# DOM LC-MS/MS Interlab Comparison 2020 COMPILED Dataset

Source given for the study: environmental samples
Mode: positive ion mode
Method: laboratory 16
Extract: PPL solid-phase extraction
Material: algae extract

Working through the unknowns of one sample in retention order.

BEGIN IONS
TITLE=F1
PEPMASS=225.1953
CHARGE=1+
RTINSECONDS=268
81.069 2
95.049 4 C6H7O+
95.085 3
99.044 3
109.064 2
119.085 3
121.101 3
123.044 3
123.080 3
141.054 2
149.096 3
151.122 54 C9H15N2+
156.974 3
165.090 2
169.049 3
178.956 3
179.154 4 C11H19N2+
189.126 2
193.133 3
199.063 4
201.972 5
207.100 2
207.136 2
207.151 2
207.185 100 C13H23N2+
217.074 5
225.195 42 C13H25N2O+ (precursor)
END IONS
Likely formula C13H24N2O ([M+H]+, ion C13H25N2O+).

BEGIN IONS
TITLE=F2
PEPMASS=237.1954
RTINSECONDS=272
55.934 10
95.085 6 C7H11+
103.075 7
107.085 5 C8H11+
109.101 5 C8H13+
121.101 5 C9H13+
135.080 4
149.095 5 C10H13O+
152.106 6 C9H14NO+
166.122 5 C10H16NO+
177.089 6
183.911 8
190.158 15 C13H20N+
192.101 15
192.137 5 C12H18NO+
192.174 12 C13H22N+
194.153 19 C12H20NO+
201.922 11
203.938 8
208.169 54 C13H22NO+
213.922 39
219.100 5
219.120 5
219.150 12
219.932 5
220.169 100 C14H22NO+
231.932 7
237.195 85 C14H25N2O+ (precursor)
END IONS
Tentative composition C14H25N2O+.

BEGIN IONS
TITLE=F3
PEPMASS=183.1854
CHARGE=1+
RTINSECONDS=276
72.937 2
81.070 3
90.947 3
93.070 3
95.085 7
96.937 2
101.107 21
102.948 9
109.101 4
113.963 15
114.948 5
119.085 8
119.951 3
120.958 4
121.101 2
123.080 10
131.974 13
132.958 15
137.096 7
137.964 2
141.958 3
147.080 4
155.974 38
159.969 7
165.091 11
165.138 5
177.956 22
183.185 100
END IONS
Tentative composition C11H23N2+. Another ion of the same compound would help confirm this.

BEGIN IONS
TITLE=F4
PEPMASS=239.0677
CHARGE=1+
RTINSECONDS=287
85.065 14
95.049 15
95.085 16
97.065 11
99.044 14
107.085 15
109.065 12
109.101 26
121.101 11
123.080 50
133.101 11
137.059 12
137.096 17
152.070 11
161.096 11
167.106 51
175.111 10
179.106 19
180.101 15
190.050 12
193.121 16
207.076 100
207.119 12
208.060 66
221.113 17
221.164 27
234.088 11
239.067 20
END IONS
Small ions: 152.070 C8H10NO2+, 109.065 C7H9O+, 99.044 C5H7O2+, 97.065 C6H9O+, 95.085 C7H11+, 95.049 C6H7O+, 85.065 C5H9O+.

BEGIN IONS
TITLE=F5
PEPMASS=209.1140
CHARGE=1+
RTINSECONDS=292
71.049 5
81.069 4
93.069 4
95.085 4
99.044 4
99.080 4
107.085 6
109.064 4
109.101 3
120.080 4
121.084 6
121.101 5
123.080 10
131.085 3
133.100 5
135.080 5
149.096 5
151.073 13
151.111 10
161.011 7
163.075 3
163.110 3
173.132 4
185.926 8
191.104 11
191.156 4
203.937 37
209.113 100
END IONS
Neutral losses: H2O to 191.104. Small ions: 135.080 C9H11O+, 109.101 C8H13+, 99.080 C6H11O+, 99.044 C5H7O2+, 95.085 C7H11+, 81.069 C6H9+, 71.049 C4H7O+.

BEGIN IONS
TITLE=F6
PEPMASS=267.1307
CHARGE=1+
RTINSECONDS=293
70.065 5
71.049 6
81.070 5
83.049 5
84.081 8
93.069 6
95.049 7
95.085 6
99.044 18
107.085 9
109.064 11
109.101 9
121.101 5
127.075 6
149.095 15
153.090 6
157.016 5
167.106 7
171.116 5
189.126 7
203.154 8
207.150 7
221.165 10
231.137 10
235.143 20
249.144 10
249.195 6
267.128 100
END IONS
Small ions: 127.075 C7H11O2+, 109.101 C8H13+, 109.064 C7H9O+, 107.085 C8H11+, 99.044 C5H7O2+, 95.085 C7H11+, 95.049 C6H7O+, 93.069 C7H9+, 84.081 C5H10N+, 83.049 C5H7O+, 81.070 C6H9+, 71.049 C4H7O+, 70.065 C4H8N+. Possible markers: 84.081 (lysine or pipecolate immonium), 70.065 (proline immonium).

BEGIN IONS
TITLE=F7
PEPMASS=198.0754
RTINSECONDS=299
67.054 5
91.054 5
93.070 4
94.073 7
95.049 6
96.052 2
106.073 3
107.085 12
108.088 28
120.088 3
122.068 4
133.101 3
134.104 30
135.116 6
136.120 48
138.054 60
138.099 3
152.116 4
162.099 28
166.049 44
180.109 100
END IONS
Likely formula C9H11NO4 ([M+H]+, ion C9H12NO4+). Much of the strong signal is not assigned to this ion.

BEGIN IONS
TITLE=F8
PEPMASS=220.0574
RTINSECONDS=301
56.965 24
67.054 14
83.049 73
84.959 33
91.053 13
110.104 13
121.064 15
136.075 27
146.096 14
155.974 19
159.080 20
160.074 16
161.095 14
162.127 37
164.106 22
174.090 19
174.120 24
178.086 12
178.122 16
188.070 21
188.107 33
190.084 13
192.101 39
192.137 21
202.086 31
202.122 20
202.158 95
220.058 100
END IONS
Ion formula C9H11NNaO4+; adduct and structure open. Another ion of the same compound would help confirm this.

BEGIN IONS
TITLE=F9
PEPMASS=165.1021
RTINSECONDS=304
72.044 100 C3H6NO+
81.070 3
93.070 2
95.049 2
95.085 2
105.070 2
119.085 14
120.044 3
123.080 4
137.096 3
147.080 12
165.102 35 C9H13N2O+ (precursor)
END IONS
[M+H]+ of C9H12N2O; probably Fenuron, CN(C)C(=O)Nc1ccccc1 or a near isomer.
Chance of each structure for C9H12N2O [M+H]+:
Fenuron, CN(C)C(=O)Nc1ccccc1: 0.43
none of these: 0.57

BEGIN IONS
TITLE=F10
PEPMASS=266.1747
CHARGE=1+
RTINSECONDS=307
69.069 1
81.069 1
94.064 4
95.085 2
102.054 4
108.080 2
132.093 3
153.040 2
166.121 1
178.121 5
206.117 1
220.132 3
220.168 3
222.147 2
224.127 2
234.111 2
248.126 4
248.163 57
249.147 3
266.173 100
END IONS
Ion formula C15H24NO3+; adduct and structure open.

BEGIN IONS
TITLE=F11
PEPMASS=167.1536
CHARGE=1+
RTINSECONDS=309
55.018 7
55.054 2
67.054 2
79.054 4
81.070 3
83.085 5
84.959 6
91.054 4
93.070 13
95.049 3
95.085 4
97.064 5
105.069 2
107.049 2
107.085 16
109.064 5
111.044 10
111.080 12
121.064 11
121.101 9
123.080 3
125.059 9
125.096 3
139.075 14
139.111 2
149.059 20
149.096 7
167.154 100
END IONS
Tentative composition C10H19N2+. This scan alone may not settle the call.

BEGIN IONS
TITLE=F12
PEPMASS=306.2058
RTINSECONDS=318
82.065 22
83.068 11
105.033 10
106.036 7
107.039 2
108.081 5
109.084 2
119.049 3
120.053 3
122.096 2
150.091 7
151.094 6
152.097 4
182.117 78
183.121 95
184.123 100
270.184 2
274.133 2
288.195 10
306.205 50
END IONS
Small ions: 150.091 C9H12NO+, 108.081 C7H10N+, 82.065 C5H8N+.

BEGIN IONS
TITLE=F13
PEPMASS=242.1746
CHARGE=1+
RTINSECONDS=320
69.070 5 C5H9+
70.065 30
93.069 3 C7H9+
95.085 9 C7H11+
107.085 4 C8H11+
123.080 5 C8H11O+
125.095 5 C8H13O+
126.127 5
128.070 5
131.974 4
133.101 5 C10H13+
135.117 4 C10H15+
137.095 4 C9H13O+
139.111 8 C9H15O+
140.116 12
141.090 7 C8H13O2+
168.138 13 C10H18NO+
172.132 7 C9H18NO2+
179.106 4 C11H15O2+
196.132 4 C11H18NO2+
197.117 15 C11H17O3+
208.884 16
224.133 4
225.111 4
226.893 7
231.899 15
236.878 18
242.174 100 C13H24NO3+ (precursor)
END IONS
Tentative composition C13H24NO3+. Another ion of the same compound would help confirm this.

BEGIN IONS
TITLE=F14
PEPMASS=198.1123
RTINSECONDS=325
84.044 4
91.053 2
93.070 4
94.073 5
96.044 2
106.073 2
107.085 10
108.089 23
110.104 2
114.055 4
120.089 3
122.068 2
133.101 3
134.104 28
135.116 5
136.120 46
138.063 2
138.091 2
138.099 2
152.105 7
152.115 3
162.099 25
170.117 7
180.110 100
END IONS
Small ions: 170.117 C9H16NO2+, 107.085 C8H11+.

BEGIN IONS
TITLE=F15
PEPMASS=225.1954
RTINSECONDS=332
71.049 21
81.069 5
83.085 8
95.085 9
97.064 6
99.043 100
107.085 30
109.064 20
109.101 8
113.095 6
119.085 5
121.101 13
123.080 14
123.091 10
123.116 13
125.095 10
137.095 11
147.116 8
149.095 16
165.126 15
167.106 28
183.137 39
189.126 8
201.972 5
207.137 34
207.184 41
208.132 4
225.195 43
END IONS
Likely formula C13H24N2O ([M+H]+, ion C13H25N2O+).

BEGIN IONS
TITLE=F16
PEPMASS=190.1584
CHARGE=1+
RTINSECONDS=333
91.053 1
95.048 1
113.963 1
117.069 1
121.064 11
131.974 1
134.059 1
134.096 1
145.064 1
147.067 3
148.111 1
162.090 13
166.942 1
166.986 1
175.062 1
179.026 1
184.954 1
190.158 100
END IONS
Tentative composition C13H20N+. Another ion of the same compound would help confirm this.

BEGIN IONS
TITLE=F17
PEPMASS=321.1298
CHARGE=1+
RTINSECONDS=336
81.070 1 C6H9+
93.069 1
95.048 1 C6H7O+
97.064 1
107.085 1
109.064 1 C7H9O+
109.101 1 C8H13+
119.084 1
121.064 1
133.101 1
137.045 1 C4H9O5+
139.036 5 C5H8NaO3+
157.100 1
161.094 1 C9H14NaO+
205.083 16 C10H14NaO3+
257.127 1
258.112 1
298.067 1
303.129 1
303.161 1
303.206 1
304.117 1
321.130 100 C15H22NaO6+ (precursor)
END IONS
Tentative composition C15H22NaO6+.

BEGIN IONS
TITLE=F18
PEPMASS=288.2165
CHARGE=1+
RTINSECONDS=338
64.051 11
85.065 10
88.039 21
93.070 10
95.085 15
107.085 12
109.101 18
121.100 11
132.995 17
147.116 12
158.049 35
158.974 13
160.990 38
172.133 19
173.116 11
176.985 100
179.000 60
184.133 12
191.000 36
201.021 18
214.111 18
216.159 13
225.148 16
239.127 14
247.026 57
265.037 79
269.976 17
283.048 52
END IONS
Tentative composition C15H30NO4+. Much of the strong signal is not assigned to this ion.

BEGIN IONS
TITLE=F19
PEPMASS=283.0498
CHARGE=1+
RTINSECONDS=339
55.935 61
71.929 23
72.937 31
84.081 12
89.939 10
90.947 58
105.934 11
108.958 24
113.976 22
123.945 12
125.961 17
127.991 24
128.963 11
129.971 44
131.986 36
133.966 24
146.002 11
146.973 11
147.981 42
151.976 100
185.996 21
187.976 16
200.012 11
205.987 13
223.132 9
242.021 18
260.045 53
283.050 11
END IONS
Reads as inorganic or metal-containing ion.
